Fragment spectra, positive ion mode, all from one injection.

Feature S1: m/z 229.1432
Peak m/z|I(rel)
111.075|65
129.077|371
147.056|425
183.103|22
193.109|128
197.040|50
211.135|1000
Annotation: Ion C12H21O4+, likely [M+H]+ of C12H20O4; structure open. It comes off at 1133 s.
Fragment ions: 211.135 C12H19O3+ (loss of H2O)

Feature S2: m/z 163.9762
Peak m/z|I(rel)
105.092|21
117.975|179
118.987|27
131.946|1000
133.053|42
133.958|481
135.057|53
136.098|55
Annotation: Reads as inorganic or metal-containing ion. A better scan would help confirm this. It comes off at 1134 s.

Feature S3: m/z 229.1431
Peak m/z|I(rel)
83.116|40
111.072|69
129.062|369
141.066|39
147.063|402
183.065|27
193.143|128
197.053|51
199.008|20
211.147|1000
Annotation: Tentative composition C12H21O4+. A better scan would help confirm this. Much of the strong signal is not assigned to this ion. It comes off at 1136 s.

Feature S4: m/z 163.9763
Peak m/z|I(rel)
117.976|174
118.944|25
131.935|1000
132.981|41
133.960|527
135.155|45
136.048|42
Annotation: Reads as inorganic or metal-containing ion. A better scan would help confirm this. It comes off at 1131 s.

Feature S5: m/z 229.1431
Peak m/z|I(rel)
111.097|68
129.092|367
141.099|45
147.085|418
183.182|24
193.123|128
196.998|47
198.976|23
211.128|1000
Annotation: Tentative composition C12H21O4+. A better scan would help confirm this. Much of the strong signal is not assigned to this ion. It comes off at 1137 s.

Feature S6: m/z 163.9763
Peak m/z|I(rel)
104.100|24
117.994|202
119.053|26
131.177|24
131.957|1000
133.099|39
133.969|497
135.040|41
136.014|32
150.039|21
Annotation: Reads as inorganic or metal-containing ion. A better scan would help confirm this. It comes off at 1132 s.

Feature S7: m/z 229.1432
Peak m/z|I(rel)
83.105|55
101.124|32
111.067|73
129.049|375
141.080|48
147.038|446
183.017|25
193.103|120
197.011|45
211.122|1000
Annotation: Tentative composition C12H21O4+. A better scan would help confirm this. Much of the strong signal is not assigned to this ion. It comes off at 1135 s.

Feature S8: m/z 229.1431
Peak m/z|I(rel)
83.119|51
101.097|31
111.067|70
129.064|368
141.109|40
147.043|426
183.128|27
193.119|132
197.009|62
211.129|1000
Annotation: Tentative composition C12H21O4+. A better scan would help confirm this. It comes off at 1132 s.

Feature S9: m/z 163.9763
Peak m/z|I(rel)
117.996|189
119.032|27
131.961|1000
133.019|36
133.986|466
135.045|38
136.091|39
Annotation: Reads as inorganic or metal-containing ion. A better scan would help confirm this. It comes off at 1133 s.

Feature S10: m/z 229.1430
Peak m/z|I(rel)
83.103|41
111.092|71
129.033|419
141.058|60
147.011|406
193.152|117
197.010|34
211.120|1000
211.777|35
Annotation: Tentative composition C12H21O4+. A better scan would help confirm this. Much of the strong signal is not assigned to this ion. It comes off at 1134 s.

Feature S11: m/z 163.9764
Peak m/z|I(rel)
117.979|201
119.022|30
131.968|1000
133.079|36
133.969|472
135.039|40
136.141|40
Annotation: Reads as inorganic or metal-containing ion. A better scan would help confirm this. It comes off at 1135 s.

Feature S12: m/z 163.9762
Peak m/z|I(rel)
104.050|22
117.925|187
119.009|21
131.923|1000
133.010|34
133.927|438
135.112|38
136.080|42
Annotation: Reads as inorganic or metal-containing ion. A better scan would help confirm this. It comes off at 1136 s.

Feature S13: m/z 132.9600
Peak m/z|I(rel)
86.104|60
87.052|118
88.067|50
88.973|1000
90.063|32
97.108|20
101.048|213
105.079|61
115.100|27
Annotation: Reads as inorganic or metal-containing ion. A better scan would help confirm this. It comes off at 1135 s.

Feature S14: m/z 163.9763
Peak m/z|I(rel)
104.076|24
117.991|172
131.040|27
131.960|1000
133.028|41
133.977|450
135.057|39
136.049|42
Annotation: Reads as inorganic or metal-containing ion. A better scan would help confirm this. It comes off at 1137 s.

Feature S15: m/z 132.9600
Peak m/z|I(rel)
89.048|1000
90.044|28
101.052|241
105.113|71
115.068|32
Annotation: Reads as inorganic or metal-containing ion. A better scan would help confirm this. It comes off at 1137 s.

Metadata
Source: Homo sapiens
Instrument: LTQ Orbitrap Velos (Thermo Scientific)
Run details: material: maternal plasma
Dataset: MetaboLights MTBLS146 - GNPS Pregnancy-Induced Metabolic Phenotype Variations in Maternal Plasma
Keywords: Homo sapiens
Accession: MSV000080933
